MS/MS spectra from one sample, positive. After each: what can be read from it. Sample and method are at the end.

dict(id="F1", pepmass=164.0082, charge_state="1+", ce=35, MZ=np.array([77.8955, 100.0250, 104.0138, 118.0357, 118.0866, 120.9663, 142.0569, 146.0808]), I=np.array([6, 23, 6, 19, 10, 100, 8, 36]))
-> Tentatively Ethanolamine phosphate, NCCOP(=O)(O)O (C2H8NO4P, [M+Na]+). Estimated probability 0.62. tR 9.0 min.
Annotated peaks: 120.9663 = H3NaO4P+
Ranked candidates for C2H8NO4P [M+Na]+: Ethanolamine phosphate, NCCOP(=O)(O)O: 0.62; other: 0.38

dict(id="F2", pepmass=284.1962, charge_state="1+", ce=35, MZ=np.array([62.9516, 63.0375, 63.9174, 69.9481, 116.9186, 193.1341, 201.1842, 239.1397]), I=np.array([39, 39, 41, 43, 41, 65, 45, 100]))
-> Tentative composition C14H26N3O3+. A better scan would help confirm this. Estimated probability 0.84. tR 0.8 min.
Annotated peaks: 193.1341 = C11H17N2O+; 239.1397 = C12H19N2O3+

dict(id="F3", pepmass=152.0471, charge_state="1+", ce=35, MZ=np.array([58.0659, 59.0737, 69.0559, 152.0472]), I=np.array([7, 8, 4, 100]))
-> Tentative composition C6H11KNO+. This ion alone may not settle the call. Estimated probability 0.88. tR 12.9 min.
Annotated peaks: 58.0659 = C3H8N+; 152.0472 = precursor

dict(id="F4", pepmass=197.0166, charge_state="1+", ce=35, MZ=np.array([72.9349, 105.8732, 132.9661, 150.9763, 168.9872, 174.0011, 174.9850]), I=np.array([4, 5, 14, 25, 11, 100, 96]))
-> Mass differences fit C2H4 to 168.9872, C2H6O to 150.9763. tR 22.6 min.

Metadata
Source: Mus musculus
Mass spectrometer: Thermo Q Exactive Orbitrap
Sample: time: embryonic day 10; treatment: 13C-glucose infusion of dam for 3 hours; health: normal pregnancy (euglycemic); genotype: wild type dam; material: fetal brain
Study: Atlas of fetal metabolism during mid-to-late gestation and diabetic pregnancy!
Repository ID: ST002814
